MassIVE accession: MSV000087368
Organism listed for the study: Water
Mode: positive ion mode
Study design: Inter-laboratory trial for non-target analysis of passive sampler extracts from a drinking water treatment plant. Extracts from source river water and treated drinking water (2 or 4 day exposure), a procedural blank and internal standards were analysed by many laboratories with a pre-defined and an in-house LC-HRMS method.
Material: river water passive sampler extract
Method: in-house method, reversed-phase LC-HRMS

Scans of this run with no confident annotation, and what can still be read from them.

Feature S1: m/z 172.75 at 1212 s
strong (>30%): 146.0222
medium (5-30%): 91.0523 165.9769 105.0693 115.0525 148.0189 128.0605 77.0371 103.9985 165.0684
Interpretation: Formula: undetermined. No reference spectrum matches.

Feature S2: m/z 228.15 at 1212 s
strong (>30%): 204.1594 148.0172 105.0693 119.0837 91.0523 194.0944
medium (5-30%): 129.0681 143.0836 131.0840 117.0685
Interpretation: Formula: undetermined. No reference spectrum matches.

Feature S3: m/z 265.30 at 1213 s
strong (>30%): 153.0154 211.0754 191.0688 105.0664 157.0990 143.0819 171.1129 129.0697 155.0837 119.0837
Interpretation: Formula: undetermined. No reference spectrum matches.

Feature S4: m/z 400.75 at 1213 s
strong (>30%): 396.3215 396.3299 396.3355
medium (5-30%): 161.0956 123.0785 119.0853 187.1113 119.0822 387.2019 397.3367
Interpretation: By mass alone: 119.0853 C9H11+. Formula: undetermined. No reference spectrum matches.

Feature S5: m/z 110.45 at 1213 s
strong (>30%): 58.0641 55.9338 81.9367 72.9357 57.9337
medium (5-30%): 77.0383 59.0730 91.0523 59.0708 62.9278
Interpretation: Formula: undetermined. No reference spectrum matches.

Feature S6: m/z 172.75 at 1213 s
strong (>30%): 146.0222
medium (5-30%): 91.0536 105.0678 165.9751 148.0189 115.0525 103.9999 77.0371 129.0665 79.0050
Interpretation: Formula: undetermined. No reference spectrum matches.

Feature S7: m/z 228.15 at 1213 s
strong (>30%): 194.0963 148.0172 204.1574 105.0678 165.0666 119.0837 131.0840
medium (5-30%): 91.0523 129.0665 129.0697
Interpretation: By mass alone: 129.0697 C10H9+. Formula: undetermined. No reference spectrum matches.

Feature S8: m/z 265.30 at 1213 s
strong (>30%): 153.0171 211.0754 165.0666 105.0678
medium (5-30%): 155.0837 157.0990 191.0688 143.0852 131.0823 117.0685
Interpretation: Formula: undetermined. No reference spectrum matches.

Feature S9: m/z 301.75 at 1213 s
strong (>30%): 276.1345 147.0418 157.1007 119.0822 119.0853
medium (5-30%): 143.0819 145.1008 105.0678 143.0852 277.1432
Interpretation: Formula: undetermined. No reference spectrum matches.

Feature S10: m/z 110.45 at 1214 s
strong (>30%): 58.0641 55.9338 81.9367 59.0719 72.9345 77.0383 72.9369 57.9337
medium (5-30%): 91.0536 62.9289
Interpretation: Formula: undetermined. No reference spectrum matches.

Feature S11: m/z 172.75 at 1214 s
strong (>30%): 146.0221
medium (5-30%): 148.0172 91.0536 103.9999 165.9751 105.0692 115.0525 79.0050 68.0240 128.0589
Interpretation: Formula: undetermined. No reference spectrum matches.

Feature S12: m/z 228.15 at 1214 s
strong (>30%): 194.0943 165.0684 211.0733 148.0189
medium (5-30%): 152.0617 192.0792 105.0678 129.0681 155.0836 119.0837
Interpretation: Formula: undetermined. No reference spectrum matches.

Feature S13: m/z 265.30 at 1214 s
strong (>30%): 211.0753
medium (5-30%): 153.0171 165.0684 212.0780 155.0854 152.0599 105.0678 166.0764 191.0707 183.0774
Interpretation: Formula: undetermined. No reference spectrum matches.

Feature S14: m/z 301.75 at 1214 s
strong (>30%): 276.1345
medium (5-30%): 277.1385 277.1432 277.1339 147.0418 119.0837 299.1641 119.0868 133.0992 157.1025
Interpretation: Formula: undetermined. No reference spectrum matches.

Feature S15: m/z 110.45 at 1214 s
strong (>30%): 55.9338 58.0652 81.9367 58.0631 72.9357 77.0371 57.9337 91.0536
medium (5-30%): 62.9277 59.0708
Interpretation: Formula: undetermined. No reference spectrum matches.

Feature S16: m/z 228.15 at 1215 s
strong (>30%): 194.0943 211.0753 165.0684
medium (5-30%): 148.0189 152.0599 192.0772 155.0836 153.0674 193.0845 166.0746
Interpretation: Formula: undetermined. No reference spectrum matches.

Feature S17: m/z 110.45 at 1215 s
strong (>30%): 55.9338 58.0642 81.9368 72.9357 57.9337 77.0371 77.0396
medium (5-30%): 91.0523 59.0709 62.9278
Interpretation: Formula: undetermined. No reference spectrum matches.

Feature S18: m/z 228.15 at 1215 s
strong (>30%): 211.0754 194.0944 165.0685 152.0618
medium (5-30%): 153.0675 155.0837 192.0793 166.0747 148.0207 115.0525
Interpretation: Formula: undetermined. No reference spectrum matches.

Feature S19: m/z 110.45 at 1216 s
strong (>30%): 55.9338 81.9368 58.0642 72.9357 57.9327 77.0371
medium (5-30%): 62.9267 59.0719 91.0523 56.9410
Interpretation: Formula: undetermined. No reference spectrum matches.

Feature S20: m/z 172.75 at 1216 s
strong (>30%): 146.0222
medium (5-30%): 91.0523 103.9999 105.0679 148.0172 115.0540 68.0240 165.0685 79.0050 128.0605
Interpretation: Formula: undetermined. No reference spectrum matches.

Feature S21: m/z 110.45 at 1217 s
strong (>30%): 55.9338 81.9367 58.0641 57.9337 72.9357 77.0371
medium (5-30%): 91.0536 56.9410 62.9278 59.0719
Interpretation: Formula: undetermined. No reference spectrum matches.

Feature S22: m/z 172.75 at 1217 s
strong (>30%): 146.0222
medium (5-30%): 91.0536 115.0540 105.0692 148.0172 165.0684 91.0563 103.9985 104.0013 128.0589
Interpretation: Formula: undetermined. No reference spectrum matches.

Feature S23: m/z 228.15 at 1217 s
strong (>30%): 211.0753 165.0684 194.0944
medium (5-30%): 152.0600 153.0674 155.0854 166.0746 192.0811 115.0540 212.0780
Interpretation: By mass alone: 155.0854 C12H11+, 115.0540 C9H7+. Formula: undetermined. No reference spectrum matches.

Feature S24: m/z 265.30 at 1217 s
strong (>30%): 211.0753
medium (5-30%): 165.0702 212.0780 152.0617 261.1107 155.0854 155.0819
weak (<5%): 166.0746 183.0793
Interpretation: Formula: undetermined. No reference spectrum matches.

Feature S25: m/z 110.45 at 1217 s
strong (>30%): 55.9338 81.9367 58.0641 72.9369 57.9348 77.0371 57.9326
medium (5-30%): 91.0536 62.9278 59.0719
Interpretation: Formula: undetermined. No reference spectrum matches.

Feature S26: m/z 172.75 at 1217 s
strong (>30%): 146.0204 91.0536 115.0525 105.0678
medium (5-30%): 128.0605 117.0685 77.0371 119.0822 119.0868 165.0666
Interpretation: Formula: undetermined. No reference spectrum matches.

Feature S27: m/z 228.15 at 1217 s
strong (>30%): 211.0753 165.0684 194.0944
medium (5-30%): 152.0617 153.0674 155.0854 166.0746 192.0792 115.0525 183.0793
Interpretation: By mass alone: 155.0854 C12H11+. Formula: undetermined. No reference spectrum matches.

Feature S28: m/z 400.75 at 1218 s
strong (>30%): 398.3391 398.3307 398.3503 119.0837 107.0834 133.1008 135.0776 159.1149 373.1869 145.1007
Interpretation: Formula: undetermined. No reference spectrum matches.

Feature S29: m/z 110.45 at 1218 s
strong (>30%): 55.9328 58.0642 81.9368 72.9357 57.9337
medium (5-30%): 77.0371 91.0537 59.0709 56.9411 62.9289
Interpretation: Formula: undetermined. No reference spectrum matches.

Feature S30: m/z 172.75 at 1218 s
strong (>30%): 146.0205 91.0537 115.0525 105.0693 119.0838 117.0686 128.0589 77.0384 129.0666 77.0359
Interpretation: Formula: undetermined. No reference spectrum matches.
